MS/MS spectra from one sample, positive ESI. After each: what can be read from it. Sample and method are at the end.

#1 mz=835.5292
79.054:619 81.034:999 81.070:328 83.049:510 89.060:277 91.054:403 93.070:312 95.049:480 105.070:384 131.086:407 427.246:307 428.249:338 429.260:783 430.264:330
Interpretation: Best ion formula, uncertain: C48H76NaO10+. Estimated probability 0.63. Observed at 4.4 min.
Peaks:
- 429.260 = C24H38NaO5+
- 131.086 = C10H11+
- 105.070 = C8H9+
- 95.049 = C6H7O+
- 93.070 = C7H9+
- 91.054 = C7H7+
- 83.049 = C5H7O+
- 81.070 = C6H9+
- 81.034 = C5H5O+
- 79.054 = C6H7+

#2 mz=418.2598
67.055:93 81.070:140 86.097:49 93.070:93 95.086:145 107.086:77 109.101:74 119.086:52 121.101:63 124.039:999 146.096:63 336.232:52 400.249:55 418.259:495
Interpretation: C24H36NO5+; most likely C24H35NO5 as [M+H]+. No structure assigned. A better scan would help confirm this. Estimated probability 0.85. Observed at 4.4 min.
Peaks:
- 418.259 = C24H36NO5+ precursor
- 400.249 = C24H34NO4+
- 336.232 = C23H30NO+
- 146.096 = C10H12N+
- 124.039 = C6H6NO2+
- 119.086 = C9H11+
- 109.101 = C8H13+
- 107.086 = C8H11+
- 95.086 = C7H11+
- 93.070 = C7H9+
- 86.097 = C5H12N+
- 81.070 = C6H9+
- 67.055 = C5H7+

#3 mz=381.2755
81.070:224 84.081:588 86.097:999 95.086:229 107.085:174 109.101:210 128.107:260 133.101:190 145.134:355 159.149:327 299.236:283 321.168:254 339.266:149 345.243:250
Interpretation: Neutral losses: C2H2O to 339.266. Small ions: 159.149 C8H19N2O+, 145.134 C7H17N2O+, 109.101 C8H13+, 107.085 C8H11+, 95.086 C7H11+, 86.097 C5H12N+, 84.081 C5H10N+, 81.070 C6H9+. Formula candidates: C21H37N2O4+, score 0.29. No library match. Observed at 4.4 min.

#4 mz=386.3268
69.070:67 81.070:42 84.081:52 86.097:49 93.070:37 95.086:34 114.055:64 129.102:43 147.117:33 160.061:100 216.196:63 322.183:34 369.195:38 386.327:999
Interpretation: Small ions: 147.117 C11H15+, 114.055 C5H8NO2+, 95.086 C7H11+, 93.070 C7H9+, 86.097 C5H12N+, 84.081 C5H10N+, 81.070 C6H9+, 69.070 C5H9+. No confident formula. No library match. Observed at 4.4 min.

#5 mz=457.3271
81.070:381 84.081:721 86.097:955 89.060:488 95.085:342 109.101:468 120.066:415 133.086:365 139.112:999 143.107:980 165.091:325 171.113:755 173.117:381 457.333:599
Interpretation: Formula candidates: C24H45N2O6+, score 0.65. If C24H45N2O6+: main product ions: 173.117 C9H17O3+, 171.113 C8H15N2O2+, 165.091 C10H13O2+, 143.107 C8H15O2+, 139.112 C9H15O+, 120.066 C4H10NO3+, 109.101 C8H13+, 95.085 C7H11+, 86.097 C5H12N+, 84.081 C5H10N+, 81.070 C6H9+. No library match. Observed at 4.5 min.

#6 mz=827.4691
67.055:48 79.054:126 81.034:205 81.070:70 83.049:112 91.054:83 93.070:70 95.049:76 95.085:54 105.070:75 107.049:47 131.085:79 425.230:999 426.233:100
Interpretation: Best ion formula, uncertain: C48H68NaO10+. This ion alone may not settle the call. Estimated probability 0.53. Observed at 4.5 min.
Peaks:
- 425.230 = C24H34NaO5+
- 131.085 = C10H11+
- 107.049 = C7H7O+
- 105.070 = C8H9+
- 95.085 = C7H11+
- 95.049 = C6H7O+
- 93.070 = C7H9+
- 91.054 = C7H7+
- 83.049 = C5H7O+
- 81.070 = C6H9+
- 81.034 = C5H5O+
- 79.054 = C6H7+
- 67.055 = C5H7+

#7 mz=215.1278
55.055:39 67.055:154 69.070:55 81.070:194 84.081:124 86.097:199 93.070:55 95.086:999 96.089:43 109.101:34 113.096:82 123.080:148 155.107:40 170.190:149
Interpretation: Small ions: 113.096 C7H13O+, 95.086 C7H11+, 93.070 C7H9+, 86.097 C5H12N+, 84.081 C5H10N+, 81.070 C6H9+, 69.070 C5H9+, 67.055 C5H7+. No confident formula. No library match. Observed at 4.5 min.

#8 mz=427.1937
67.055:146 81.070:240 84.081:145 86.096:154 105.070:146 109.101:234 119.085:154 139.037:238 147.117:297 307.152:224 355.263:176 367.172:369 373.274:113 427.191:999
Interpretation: Neutral losses: C2H4O2 to 367.172. Small ions: 147.117 C11H15+, 119.085 C9H11+, 109.101 C8H13+, 105.070 C8H9+, 86.096 C5H12N+, 84.081 C5H10N+, 81.070 C6H9+, 67.055 C5H7+. No confident formula. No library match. Observed at 4.6 min.

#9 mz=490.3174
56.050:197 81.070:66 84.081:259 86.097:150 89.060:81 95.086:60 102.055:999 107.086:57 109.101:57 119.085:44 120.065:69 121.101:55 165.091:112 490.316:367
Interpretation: Best ion formula, uncertain: C28H44NO6+. A better scan would help confirm this. Estimated probability 0.79. Observed at 4.6 min.
Peaks:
- 490.316 = C28H44NO6+ precursor
- 165.091 = C10H13O2+
- 120.065 = C4H10NO3+
- 119.085 = C9H11+
- 109.101 = C8H13+
- 107.086 = C8H11+
- 102.055 = C4H8NO2+
- 95.086 = C7H11+
- 86.097 = C5H12N+
- 84.081 = C5H10N+
- 81.070 = C6H9+
- 56.050 = C3H6N+

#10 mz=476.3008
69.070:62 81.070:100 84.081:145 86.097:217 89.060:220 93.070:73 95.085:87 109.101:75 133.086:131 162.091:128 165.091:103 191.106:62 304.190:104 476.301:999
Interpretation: Best ion formula, uncertain: C27H42NO6+. Estimated probability 0.63. Observed at 4.6 min.
Peaks:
- 476.301 = C27H42NO6+ precursor
- 304.190 = C18H26NO3+
- 191.106 = C12H15O2+
- 165.091 = C10H13O2+
- 162.091 = C10H12NO+
- 109.101 = C8H13+
- 95.085 = C7H11+
- 93.070 = C7H9+
- 86.097 = C5H12N+
- 84.081 = C5H10N+
- 81.070 = C6H9+
- 69.070 = C5H9+

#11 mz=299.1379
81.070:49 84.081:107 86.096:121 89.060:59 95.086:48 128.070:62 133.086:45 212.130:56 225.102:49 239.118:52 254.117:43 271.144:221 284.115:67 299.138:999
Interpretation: Neutral losses: CO to 271.144, CH3NO to 254.117, C2H4O2 to 239.118. Small ions: 95.086 C7H11+, 89.060 C4H9O2+, 86.096 C5H12N+, 84.081 C5H10N+, 81.070 C6H9+. No confident formula. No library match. Observed at 4.6 min.

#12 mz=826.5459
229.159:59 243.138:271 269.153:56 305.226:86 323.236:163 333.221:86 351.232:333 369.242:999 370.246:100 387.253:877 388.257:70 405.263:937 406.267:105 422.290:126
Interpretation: Tentatively 3a-7,12-diketo-cholanic-acid, CC(CCC(=O)O)C1CCC2C3C(=O)CC4CC(O)CCC4(C)C3CC(=O)C12C or a related isomer (C24H36O5, [2M+NH4]+). Likely class: Steroids and steroid derivatives. This ion alone may not settle the call. Estimated probability 0.65. Observed at 4.6 min.
Peaks:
- 422.290 = C24H40NO5+
- 405.263 = C24H37O5+
- 387.253 = C24H35O4+
- 369.242 = C24H33O3+
- 351.232 = C24H31O2+
- 333.221 = C24H29O+
- 323.236 = C23H31O+
- 305.226 = C23H29+
- 269.153 = C18H21O2+
- 243.138 = C16H19O2+
- 229.159 = C16H21O+

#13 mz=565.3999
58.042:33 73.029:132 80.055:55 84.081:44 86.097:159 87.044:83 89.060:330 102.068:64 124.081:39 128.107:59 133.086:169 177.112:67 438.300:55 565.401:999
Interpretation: Small ions: 128.107 C7H14NO+, 89.060 C4H9O2+, 87.044 C4H7O2+, 86.097 C5H12N+, 84.081 C5H10N+, 73.029 C3H5O2+. No confident formula. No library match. Observed at 4.7 min.

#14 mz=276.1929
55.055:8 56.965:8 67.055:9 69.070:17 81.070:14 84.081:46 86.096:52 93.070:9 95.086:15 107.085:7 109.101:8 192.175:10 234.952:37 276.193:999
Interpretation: Small ions: 109.101 C8H13+, 107.085 C8H11+, 95.086 C7H11+, 93.070 C7H9+, 86.096 C5H12N+, 84.081 C5H10N+, 81.070 C6H9+, 69.070 C5H9+, 67.055 C5H7+, 55.055 C4H7+. No confident formula. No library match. Observed at 4.7 min.

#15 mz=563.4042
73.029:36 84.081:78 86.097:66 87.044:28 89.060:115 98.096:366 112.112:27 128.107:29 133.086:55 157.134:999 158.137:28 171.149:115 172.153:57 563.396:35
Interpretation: Small ions: 171.149 C9H19N2O+, 157.134 C8H17N2O+, 98.096 C6H12N+, 89.060 C4H9O2+, 86.097 C5H12N+, 84.081 C5H10N+. Formula candidates: C32H55N2O6+, score 0.36. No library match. Observed at 4.8 min.

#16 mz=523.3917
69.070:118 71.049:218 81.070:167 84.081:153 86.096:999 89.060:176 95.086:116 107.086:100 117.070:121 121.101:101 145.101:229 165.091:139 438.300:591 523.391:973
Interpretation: Small ions: 145.101 C11H13+, 117.070 C9H9+, 107.086 C8H11+, 95.086 C7H11+, 89.060 C4H9O2+, 86.096 C5H12N+, 84.081 C5H10N+, 81.070 C6H9+, 71.049 C4H7O+, 69.070 C5H9+. No confident formula. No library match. Observed at 4.8 min.

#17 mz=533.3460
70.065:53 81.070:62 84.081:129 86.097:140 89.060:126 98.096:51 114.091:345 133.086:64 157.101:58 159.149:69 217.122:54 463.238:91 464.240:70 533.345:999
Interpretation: Small ions: 159.149 C8H19N2O+, 157.101 C12H13+, 114.091 C6H12NO+, 98.096 C6H12N+, 89.060 C4H9O2+, 86.097 C5H12N+, 84.081 C5H10N+, 81.070 C6H9+, 70.065 C4H8N+. No confident formula. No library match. Observed at 4.8 min.

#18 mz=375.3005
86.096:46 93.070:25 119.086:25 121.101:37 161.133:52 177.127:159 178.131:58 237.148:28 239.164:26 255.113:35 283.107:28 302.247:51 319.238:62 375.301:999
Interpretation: Best ion formula, uncertain: C23H39N2O2+. This ion alone may not settle the call. Estimated probability 0.62. Observed at 4.8 min.
Peaks:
- 375.301 = C23H39N2O2+ precursor
- 319.238 = C19H31N2O2+
- 302.247 = C20H32NO+
- 177.127 = C12H17O+
- 161.133 = C12H17+
- 119.086 = C9H11+
- 93.070 = C7H9+
- 86.096 = C5H12N+

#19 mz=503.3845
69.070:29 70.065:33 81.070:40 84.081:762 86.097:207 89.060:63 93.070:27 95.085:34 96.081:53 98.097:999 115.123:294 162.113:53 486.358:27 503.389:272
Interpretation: Best ion formula, uncertain: C30H51N2O4+. Estimated probability 0.70. Observed at 4.8 min.
Peaks:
- 503.389 = C30H51N2O4+ precursor
- 162.113 = C7H16NO3+
- 115.123 = C6H15N2+
- 98.097 = C6H12N+
- 96.081 = C6H10N+
- 86.097 = C5H12N+
- 84.081 = C5H10N+
- 81.070 = C6H9+

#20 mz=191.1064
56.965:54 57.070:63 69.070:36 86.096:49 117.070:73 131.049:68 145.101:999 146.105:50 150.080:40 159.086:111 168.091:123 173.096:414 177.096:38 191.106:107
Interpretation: [M+H]+ of C12H14O2, probably Butylphthalide, CCCCC1OC(=O)c2ccccc21. Likely class: Benzofurans. Estimated probability 0.70. Observed at 4.9 min.
Peaks:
- 191.106 = C12H15O2+ precursor
- 173.096 = C12H13O+
- 145.101 = C11H13+
- 131.049 = C9H7O+
- 117.070 = C9H9+
- 57.070 = C4H9+ (*CCCC)
Candidates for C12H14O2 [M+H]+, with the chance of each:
- Butylphthalide, CCCCC1OC(=O)c2ccccc21, p=70%
- something else, p=30%

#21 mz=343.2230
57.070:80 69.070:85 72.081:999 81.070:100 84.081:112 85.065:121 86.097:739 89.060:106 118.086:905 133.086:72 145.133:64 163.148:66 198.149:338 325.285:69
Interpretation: Formula candidates: C17H31N2O5+, score 0.59. The first would be C17H30N2O5 as [M+H]+. If C17H31N2O5+: fragment formulas: 198.149 C11H20NO2+, 163.148 C12H19+, 145.133 C7H17N2O+, 118.086 C5H12NO2+, 86.097 C5H12N+, 85.065 C5H9O+, 84.081 C5H10N+, 81.070 C6H9+, 72.081 C4H10N+, 69.070 C5H9+, 57.070 C4H9+. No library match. Observed at 4.9 min.

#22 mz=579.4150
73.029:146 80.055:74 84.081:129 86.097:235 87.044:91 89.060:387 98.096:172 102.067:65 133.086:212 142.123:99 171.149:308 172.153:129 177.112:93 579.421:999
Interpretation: Small ions: 171.149 C9H19N2O+, 142.123 C8H16NO+, 98.096 C6H12N+, 89.060 C4H9O2+, 87.044 C4H7O2+, 86.097 C5H12N+, 84.081 C5H10N+, 73.029 C3H5O2+. No confident formula. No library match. Observed at 4.9 min.

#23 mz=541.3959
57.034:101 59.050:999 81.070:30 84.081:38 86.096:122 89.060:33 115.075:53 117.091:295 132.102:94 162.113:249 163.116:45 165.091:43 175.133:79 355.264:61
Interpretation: Small ions: 162.113 C7H16NO3+, 132.102 C6H14NO2+, 117.091 C6H13O2+, 86.096 C5H12N+, 59.050 C3H7O+, 57.034 C3H5O+. Formula candidates: C28H53N4O6+, score 0.18. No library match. Observed at 4.9 min.

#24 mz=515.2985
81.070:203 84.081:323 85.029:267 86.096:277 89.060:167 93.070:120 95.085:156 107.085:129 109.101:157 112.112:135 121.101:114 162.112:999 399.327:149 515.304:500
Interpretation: Small ions: 162.112 C7H16NO3+, 112.112 C7H14N+, 109.101 C8H13+, 107.085 C8H11+, 95.085 C7H11+, 93.070 C7H9+, 89.060 C4H9O2+, 86.096 C5H12N+, 85.029 C4H5O2+, 84.081 C5H10N+, 81.070 C6H9+. No confident formula. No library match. Observed at 5.0 min.

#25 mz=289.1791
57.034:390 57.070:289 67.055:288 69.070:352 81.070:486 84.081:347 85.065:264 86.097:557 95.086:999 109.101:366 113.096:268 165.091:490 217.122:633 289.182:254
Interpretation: Small ions: 113.096 C7H13O+, 109.101 C8H13+, 95.086 C7H11+, 86.097 C5H12N+, 85.065 C5H9O+, 84.081 C5H10N+, 81.070 C6H9+, 69.070 C5H9+, 67.055 C5H7+, 57.070 C4H9+, 57.034 C3H5O+. No confident formula. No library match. Observed at 5.1 min.

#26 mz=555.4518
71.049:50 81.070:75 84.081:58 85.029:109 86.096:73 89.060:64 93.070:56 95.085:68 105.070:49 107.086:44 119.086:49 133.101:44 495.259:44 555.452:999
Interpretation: Small ions: 119.086 C9H11+, 107.086 C8H11+, 105.070 C8H9+, 95.085 C7H11+, 93.070 C7H9+, 89.060 C4H9O2+, 86.096 C5H12N+, 85.029 C4H5O2+, 84.081 C5H10N+, 81.070 C6H9+, 71.049 C4H7O+. No confident formula. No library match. Observed at 5.2 min.

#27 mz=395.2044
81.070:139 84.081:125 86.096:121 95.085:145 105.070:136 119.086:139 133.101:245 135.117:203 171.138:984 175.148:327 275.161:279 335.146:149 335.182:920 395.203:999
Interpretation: Neutral losses: C2H4O2 to 335.182. Small ions: 171.138 C10H19O2+, 135.117 C10H15+, 119.086 C9H11+, 105.070 C8H9+, 95.085 C7H11+, 86.096 C5H12N+, 84.081 C5H10N+, 81.070 C6H9+. No confident formula. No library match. Observed at 5.2 min.

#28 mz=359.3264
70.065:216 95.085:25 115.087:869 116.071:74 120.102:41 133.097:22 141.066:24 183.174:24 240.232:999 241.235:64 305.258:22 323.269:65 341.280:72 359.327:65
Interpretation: Best ion formula, uncertain: C20H43N2O3+. Estimated probability 0.73. Observed at 5.2 min.
Peaks:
- 359.327 = C20H43N2O3+ precursor
- 240.232 = C15H30NO+
- 120.102 = C5H14NO2+
- 116.071 = C5H10NO2+
- 115.087 = C5H11N2O+
- 70.065 = C4H8N+

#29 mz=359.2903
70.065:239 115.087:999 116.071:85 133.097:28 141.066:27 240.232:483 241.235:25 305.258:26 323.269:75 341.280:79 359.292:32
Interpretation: Tentatively 3-hydroxytetradecanoyl ornithine, CCCCCCCCCCCC(O)CC(=O)NC(CCCN)C(=O)O or a related isomer (C19H38N2O4, [M+H]+). Likely class: Carboxylic acids and derivatives. Estimated probability 0.68. Observed at 5.2 min.
Peaks:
- 359.292 = C19H39N2O4+ precursor
- 341.280 = C19H37N2O3+
- 323.269 = C19H35N2O2+
- 240.232 = C15H30NO+
- 116.071 = C5H10NO2+
- 115.087 = C5H11N2O+
- 70.065 = C4H8N+
Candidates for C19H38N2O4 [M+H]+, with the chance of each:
- 3-hydroxytetradecanoyl ornithine, CCCCCCCCCCCC(O)CC(=O)NC(CCCN)C(=O)O, p=68%
- something else, p=32%

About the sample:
Source: Homo sapiens
MS platform: Q Exactive
Study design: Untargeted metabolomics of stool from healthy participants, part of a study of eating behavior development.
This injection: extract: ethanol-water (9:1); material: stool; clinical group: healthy; method: C18 RP-UHPLC, Q Exactive, positive mode
Project: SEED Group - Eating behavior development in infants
